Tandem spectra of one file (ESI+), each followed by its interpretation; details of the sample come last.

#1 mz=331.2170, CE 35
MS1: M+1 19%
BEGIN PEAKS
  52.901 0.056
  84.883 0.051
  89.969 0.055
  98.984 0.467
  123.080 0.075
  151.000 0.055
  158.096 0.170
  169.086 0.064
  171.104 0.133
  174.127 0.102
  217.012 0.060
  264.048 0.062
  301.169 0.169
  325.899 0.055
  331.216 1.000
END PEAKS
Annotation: No annotation. It comes off at 460 s.

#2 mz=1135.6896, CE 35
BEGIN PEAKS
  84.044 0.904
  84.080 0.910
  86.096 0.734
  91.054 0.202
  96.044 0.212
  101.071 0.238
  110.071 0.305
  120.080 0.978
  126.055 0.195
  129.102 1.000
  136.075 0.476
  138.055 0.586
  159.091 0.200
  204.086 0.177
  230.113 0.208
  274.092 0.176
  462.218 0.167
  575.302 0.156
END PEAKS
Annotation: No confident match or formula. The spectrum may be mixed. It comes off at 467 s.

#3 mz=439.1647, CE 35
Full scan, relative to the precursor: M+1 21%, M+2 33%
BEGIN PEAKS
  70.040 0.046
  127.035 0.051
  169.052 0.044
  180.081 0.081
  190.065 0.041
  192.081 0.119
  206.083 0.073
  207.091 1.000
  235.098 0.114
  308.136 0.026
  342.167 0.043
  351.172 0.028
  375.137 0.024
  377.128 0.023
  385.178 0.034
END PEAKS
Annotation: Tentatively CC(O)CCc1nc(Cl)c(CO)n1Cc1ccc(-c2ccccc2-c2nn[nH]n2)cc1 or a related isomer (C22H23ClN6O2, [M+H]+). Confidence 0.52. It comes off at 451 s.
Peak assignments: 235.098 C14H11N4+; 207.091 C14H11N2+; 192.081 C14H10N+; 190.065 C14H8N+; 180.081 C13H10N+; 169.052 C8H10ClN2+
Candidates for C22H23ClN6O2 [M+H]+, with the chance of each: CC(O)CCc1nc(Cl)c(CO)n1Cc1ccc(-c2ccccc2-c2nn[nH]n2)cc1: 0.41; CCCC(O)c1nc(Cl)c(CO)n1Cc1ccc(-c2ccccc2-c2nn[nH]n2)cc1: 0.06; other: 0.53

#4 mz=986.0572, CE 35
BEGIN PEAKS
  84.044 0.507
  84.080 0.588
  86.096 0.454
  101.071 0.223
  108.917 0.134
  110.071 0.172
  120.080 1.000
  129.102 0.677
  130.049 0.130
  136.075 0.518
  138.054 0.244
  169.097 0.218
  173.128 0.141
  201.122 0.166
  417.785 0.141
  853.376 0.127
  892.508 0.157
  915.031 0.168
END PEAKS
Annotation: Reads as multiply charged ion. This ion alone may not settle the call. Confidence 0.90. It comes off at 476 s.

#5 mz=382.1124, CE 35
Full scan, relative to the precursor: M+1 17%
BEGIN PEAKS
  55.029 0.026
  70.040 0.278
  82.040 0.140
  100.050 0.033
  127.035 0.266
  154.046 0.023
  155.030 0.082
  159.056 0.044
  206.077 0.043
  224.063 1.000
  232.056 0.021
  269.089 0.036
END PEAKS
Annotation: C16H15F3N5O3+; most likely C16H14F3N5O3 as [M+H]+. No structure assigned. Class: Benzene and substituted derivatives. Confidence 0.88. It comes off at 452 s.
Peak assignments: 206.077 C12H10F2N+; 159.056 C6H8FN2O2+; 155.030 C8H5F2O+; 127.035 C7H5F2+; 82.040 C3H4N3+

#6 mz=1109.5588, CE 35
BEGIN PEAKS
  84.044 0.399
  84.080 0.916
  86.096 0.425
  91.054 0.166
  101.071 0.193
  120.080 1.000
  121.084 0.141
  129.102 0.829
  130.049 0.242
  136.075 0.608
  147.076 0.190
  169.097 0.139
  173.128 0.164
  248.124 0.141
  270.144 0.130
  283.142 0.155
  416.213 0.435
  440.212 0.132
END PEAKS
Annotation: No confident match or formula. The spectrum may be mixed. It comes off at 474 s.

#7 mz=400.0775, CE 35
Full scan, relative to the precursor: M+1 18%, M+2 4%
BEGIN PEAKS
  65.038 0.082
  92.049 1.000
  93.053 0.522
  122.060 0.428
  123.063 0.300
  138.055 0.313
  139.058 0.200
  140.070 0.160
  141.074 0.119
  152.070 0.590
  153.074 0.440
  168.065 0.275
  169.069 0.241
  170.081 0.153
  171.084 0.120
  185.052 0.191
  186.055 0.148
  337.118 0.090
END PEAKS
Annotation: Tentatively COc1ccnc(CS(=O)(=O)c2nc3ccc(OC(F)F)cc3[nH]2)c1OC or a related isomer (C16H15F2N3O5S, [M+H]+). Class: Benzimidazoles. Confidence 0.52. It comes off at 470 s.
Peak assignments: 185.052 C8H7F2N2O+; 171.084 C9H11F2N+•; 65.038 C5H5+
Candidates for C16H15F2N3O5S [M+H]+, with the chance of each: COc1ccnc(CS(=O)(=O)c2nc3ccc(OC(F)F)cc3[nH]2)c1OC: 0.45; COc1ccnc(CS(=O)(=O)c2nc3ccccc3n2OC(F)F)c1OC: 0.04; other: 0.51

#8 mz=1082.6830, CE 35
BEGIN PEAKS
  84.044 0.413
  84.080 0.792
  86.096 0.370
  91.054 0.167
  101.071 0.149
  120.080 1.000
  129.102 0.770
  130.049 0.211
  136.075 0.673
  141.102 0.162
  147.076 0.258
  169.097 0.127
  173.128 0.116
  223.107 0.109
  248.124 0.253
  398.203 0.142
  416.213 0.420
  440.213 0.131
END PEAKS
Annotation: No annotation. The spectrum may be mixed. It comes off at 477 s.

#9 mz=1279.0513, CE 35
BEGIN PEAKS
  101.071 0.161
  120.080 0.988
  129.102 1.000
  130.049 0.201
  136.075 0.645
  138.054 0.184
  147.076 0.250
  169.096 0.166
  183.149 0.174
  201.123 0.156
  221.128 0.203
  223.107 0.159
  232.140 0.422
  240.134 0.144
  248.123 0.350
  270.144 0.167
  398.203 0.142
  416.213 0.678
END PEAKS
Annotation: Unknown. The spectrum may be mixed. It comes off at 462 s.

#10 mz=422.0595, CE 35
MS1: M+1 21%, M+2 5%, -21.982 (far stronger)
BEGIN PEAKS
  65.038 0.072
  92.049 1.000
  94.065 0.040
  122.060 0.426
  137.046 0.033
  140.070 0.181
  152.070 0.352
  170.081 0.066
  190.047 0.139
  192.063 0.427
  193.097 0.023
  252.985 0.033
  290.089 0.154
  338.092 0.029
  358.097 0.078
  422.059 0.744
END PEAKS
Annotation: Tentatively COc1ccnc(CS(=O)(=O)c2nc3ccc(OC(F)F)cc3[nH]2)c1OC (C16H15F2N3O5S, [M+Na]+). Class: Benzimidazoles. Confidence 0.52. It comes off at 470 s.
Peak assignments: 422.059 precursor; 358.097 C16H15F2N3NaO3+ (O2S lost); 152.070 C8H10NO2+; 140.070 C7H10NO2+; 122.060 C7H8NO+; 92.049 C6H6N+; 65.038 C5H5+
Candidates for C16H15F2N3O5S [M+Na]+, with the chance of each: COc1ccnc(CS(=O)(=O)c2nc3ccc(OC(F)F)cc3[nH]2)c1OC: 0.52; COc1ccnc(CS(=O)(=O)c2nc3ccccc3n2OC(F)F)c1OC: 0.07; COc1cc[n+]([O-])c(CS(=O)c2nc3ccc(OC(F)F)cc3[nH]2)c1OC: 0.04; other: 0.37

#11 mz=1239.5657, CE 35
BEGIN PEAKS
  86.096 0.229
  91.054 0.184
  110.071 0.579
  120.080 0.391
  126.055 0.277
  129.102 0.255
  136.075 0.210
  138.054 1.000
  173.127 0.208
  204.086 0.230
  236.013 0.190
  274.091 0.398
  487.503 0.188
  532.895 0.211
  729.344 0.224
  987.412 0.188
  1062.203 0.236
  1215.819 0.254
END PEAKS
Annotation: Not annotated. It comes off at 461 s.

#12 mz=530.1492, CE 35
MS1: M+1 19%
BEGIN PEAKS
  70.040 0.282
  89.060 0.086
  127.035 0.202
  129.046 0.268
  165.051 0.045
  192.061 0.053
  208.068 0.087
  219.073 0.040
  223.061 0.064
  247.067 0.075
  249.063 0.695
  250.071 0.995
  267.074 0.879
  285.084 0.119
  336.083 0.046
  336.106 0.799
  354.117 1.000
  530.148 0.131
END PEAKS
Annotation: Losses from the precursor: C6H8O6 to 354.117. It comes off at 463 s.

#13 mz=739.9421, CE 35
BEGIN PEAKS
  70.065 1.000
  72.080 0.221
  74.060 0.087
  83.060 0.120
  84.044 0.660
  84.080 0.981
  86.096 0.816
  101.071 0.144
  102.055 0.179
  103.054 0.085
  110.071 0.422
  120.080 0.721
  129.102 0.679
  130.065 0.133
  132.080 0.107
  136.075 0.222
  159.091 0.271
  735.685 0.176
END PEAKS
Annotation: No confident match or formula. The spectrum may be mixed. It comes off at 472 s.

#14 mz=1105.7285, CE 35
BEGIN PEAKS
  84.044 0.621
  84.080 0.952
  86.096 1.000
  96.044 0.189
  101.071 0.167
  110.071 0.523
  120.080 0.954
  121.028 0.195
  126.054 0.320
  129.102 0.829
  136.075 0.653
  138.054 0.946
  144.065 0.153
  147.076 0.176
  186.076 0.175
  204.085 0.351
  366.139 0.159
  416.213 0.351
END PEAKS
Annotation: Unassigned. It comes off at 464 s.

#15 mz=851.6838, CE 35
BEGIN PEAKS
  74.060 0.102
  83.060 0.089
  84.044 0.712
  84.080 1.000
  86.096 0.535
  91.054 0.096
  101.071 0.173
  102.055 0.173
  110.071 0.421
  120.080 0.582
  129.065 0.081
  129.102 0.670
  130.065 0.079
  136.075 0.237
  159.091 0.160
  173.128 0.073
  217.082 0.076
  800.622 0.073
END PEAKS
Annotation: Unknown. It comes off at 476 s.

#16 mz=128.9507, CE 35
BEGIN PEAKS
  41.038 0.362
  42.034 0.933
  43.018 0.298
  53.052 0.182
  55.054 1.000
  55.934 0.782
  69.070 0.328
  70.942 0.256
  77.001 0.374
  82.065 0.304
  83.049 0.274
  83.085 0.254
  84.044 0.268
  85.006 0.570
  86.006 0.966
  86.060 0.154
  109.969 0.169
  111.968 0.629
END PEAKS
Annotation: Ion formula probably C2H3Cl2O2+. The call may need more than this one scan. Some main peaks are unassigned, so the spectrum may be mixed. It comes off at 462 s.

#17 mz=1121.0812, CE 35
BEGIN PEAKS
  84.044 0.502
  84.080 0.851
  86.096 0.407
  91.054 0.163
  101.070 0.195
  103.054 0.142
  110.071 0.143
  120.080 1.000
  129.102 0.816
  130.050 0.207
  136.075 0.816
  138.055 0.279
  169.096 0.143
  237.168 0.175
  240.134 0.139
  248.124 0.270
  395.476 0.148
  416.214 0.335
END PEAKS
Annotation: Unassigned. It comes off at 477 s.

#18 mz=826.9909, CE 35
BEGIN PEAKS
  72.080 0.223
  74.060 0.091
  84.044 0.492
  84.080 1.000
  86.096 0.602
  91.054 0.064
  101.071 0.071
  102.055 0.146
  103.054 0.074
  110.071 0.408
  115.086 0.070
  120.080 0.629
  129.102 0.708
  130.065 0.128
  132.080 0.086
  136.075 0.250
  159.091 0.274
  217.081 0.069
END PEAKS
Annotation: No annotation. It comes off at 472 s.

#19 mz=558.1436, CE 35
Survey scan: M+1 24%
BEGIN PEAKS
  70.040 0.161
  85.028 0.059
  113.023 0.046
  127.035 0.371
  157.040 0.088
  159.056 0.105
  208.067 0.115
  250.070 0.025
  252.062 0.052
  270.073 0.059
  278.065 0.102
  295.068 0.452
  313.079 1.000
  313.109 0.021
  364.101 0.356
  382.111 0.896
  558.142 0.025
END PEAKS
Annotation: Ion formula probably C22H23F3N5O9+. Confidence 0.53. It comes off at 463 s.
Peak assignments: 558.142 precursor; 382.111 C16H15F3N5O3+; 159.056 C6H8FN2O2+; 157.040 C6H6FN2O2+; 113.023 C5H5O3+; 85.028 C4H5O2+

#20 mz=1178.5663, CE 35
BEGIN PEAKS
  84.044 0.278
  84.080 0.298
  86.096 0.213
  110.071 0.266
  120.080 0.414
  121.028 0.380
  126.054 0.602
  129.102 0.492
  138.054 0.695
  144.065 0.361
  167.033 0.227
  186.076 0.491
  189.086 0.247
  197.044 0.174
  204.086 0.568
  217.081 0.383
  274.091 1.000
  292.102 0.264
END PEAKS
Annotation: Unknown. The spectrum may be mixed. It comes off at 461 s.

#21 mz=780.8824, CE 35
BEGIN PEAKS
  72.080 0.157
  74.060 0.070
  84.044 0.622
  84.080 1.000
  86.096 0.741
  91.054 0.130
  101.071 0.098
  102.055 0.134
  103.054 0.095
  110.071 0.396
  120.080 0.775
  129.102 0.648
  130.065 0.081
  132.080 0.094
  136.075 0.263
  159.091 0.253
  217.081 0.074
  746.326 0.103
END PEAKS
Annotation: Not annotated. It comes off at 472 s.

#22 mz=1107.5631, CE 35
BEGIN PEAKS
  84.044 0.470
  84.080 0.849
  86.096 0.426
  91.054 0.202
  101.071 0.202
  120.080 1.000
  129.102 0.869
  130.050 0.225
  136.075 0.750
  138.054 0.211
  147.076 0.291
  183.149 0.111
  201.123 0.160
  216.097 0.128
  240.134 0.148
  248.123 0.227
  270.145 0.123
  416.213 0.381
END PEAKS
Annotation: No annotation. The spectrum may be mixed. It comes off at 476 s.

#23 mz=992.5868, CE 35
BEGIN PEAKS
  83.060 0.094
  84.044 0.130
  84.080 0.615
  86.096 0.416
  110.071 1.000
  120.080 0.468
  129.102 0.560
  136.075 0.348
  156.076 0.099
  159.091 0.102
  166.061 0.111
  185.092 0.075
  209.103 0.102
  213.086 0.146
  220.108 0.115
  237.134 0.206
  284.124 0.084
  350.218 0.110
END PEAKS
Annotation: Unassigned. The spectrum may be mixed. It comes off at 448 s.

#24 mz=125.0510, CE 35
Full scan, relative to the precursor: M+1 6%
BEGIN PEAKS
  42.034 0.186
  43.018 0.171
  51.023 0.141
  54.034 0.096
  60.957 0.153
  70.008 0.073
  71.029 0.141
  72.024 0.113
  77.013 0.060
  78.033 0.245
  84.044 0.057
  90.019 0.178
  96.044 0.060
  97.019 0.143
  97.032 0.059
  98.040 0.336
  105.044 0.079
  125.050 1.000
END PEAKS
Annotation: Ion formula probably C6H6FN2+. Possibly formed in the source. Confidence 0.71. It comes off at 460 s.
Peak assignments: 125.050 precursor; 105.044 C6H5N2+ (HF lost); 98.040 C5H5FN+ (HCN lost); 97.032 C5H4FN+•; 97.019 C4H2FN2+ (C2H4 lost); 78.033 C5H4N+ (CH2FN lost); 77.013 C4HN2+ (C2H5F lost); 72.024 C3H3FN+ (C3H3N lost); 71.029 C4H4F+ (C2H2N2 lost); 70.008 C3HFN+ (C3H5N lost); 54.034 C3H4N+ (C3H2FN lost); 51.023 C4H3+ (C2H3FN2 lost); 42.034 C2H4N+ (C4H2FN lost)

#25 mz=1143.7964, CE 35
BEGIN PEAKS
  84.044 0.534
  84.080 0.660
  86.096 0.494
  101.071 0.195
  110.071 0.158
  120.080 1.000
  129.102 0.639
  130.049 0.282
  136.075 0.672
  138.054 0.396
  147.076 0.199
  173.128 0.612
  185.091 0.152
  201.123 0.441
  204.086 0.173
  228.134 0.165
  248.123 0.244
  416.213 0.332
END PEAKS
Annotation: Unassigned. The spectrum may be mixed. It comes off at 460 s.

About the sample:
Source: Homo sapiens
Mass spectrometer: Thermo Orbitrap Fusion Lumos Tribrid
This injection: time: day 28 after CAR T infusion; material: bone marrow serum; treatment: CD19 CAR T cell therapy; clinical group: leukemia, short-term responder to CD19 CAR T therapy; method: reversed-phase positive; sample source: Bone marrow serum
Data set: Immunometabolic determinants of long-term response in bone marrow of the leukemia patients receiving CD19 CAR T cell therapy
